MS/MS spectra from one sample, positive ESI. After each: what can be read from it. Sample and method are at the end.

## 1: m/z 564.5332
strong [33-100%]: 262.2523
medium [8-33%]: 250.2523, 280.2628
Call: Tentatively the lipid Cer 36:2;O2 (C36H69NO3, [M+H]+). RT 1158 s. CE 27.5.
Assigned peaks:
  280.2628: C18H34NO+
  262.2523: C18H32N+
  250.2523: C17H32N+

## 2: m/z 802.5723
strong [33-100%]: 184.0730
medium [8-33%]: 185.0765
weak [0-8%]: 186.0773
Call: Composition C47H81NO7P+; not identified further. Class: Glycerophospholipids. A better scan would help confirm this. The spectrum may be mixed. RT 1159 s. CE 27.5.

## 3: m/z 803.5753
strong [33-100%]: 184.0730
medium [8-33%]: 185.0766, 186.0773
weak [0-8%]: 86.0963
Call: Composition C47H81NO7P+; not identified further. Class: Glycerophospholipids. What was isolated is the M+1 isotope of that ion. The spectrum may be mixed. RT 1160 s. CE 27.5.

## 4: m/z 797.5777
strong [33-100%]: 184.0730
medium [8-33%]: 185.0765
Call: Tentatively the lipid PC 36:5 (C44H78NO8P, [M+NH4]+). The spectrum may be mixed. RT 1162 s. CE 27.5.

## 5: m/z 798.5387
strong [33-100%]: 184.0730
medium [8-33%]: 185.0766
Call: Likely the lipid PC 34:1 (C42H82NO8P, [M+K]+). Another ion of the same compound would help confirm this. The spectrum may be mixed. RT 1163 s. CE 27.5.

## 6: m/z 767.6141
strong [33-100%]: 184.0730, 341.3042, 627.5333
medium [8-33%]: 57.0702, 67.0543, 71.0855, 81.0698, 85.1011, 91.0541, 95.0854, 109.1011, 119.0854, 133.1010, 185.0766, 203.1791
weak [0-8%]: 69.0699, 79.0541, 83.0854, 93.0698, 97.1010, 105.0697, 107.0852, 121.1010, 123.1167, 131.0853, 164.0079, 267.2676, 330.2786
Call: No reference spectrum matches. Formula: undetermined. By mass alone: 133.1010 C10H13+, 123.1167 C9H15+, 121.1010 C9H13+, 119.0854 C9H11+, 109.1011 C8H13+, 105.0697 C8H9+, 97.1010 C7H13+, 95.0854 C7H11+, 93.0698 C7H9+, 91.0541 C7H7+, 85.1011 C6H13+, 83.0854 C6H11+, 81.0698 C6H9+, 79.0541 C6H7+, 71.0855 C5H11+, 69.0699 C5H9+, 67.0543 C5H7+, 57.0702 C4H9+. RT 1164 s. CE 27.5.

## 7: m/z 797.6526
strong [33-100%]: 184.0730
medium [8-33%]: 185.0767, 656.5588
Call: Lipid SM 41:3;O2 (C46H89N2O6P, [M+H]+); chains and positions are not fixed. A better scan would help confirm this. The spectrum may be mixed. RT 1164 s. CE 27.5.

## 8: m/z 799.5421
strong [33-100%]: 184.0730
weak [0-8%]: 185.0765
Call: Ion formula probably C45H78NNaO7P+. Class: Glycerophospholipids. What was isolated is the M+1 isotope of that ion. RT 1165 s. CE 27.5.

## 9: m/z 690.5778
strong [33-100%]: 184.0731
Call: Ion formula probably C39H81NO6P+. Class: Glycerophospholipids. RT 1166 s. CE 27.5.

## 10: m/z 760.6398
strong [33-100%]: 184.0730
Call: Lipid SM 38:1;O2 (C43H87N2O6P, [M+H]+); chains and positions are not fixed. What was isolated is the M+1 isotope of that ion. The spectrum may be mixed. RT 1166 s. CE 27.5.

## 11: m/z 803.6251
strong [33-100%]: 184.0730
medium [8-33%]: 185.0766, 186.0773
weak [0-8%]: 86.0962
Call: Ion formula probably C44H88N2O8P+. Another ion of the same compound would help confirm this. RT 1167 s. CE 27.5.
Assigned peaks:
  86.0962: C5H12N+

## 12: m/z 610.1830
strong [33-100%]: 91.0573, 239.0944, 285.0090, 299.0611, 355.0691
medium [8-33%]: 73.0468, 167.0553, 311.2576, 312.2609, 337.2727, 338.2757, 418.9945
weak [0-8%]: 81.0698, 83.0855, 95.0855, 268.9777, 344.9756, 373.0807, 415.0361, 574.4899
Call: Reads as siloxane background ion. RT 1168 s. CE 27.5.

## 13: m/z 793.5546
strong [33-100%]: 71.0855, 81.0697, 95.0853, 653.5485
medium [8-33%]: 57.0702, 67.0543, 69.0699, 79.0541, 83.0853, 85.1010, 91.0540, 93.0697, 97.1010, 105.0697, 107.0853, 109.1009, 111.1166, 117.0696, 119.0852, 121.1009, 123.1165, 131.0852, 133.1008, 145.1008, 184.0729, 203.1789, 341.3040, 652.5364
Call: Ion formula probably C45H79NO8P+. Class: Glycerophospholipids. What was isolated is the M+1 isotope of that ion. RT 1168 s. CE 27.5.

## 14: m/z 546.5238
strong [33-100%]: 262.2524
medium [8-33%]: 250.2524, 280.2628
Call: Tentatively the lipid Cer 36:2;O2 (C36H69NO3, [M+H-H2O]+). RT 1168 s. CE 27.5.
Assigned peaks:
  280.2628: C18H34NO+
  262.2524: C18H32N+
  250.2524: C17H32N+

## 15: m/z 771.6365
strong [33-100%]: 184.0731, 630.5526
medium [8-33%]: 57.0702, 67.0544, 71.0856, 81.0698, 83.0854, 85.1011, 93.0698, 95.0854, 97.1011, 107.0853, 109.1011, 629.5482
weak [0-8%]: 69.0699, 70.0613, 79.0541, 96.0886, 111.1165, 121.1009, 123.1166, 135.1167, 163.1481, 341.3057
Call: Composition C44H88N2O6P+; not identified further. A better scan would help confirm this. The spectrum may be mixed. RT 1169 s. CE 27.5.
Assigned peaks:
  341.3057: C21H41O3+
  163.1481: C12H19+
  135.1167: C10H15+
  123.1166: C9H15+
  121.1009: C9H13+
  111.1165: C8H15+
  109.1011: C8H13+
  107.0853: C8H11+
  97.1011: C7H13+
  95.0854: C7H11+
  93.0698: C7H9+
  85.1011: C6H13+
  83.0854: C6H11+
  81.0698: C6H9+
  79.0541: C6H7+
  71.0856: C5H11+
  69.0699: C5H9+
  67.0544: C5H7+
  57.0702: C4H9+

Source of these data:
Acquired on: Thermo Q Exactive Orbitrap
Run details: run type: pooled QC; method: positive mode; genotype: CHCHD10 S55L Het; treatment: High Fat Diet; material: Heart
Dataset: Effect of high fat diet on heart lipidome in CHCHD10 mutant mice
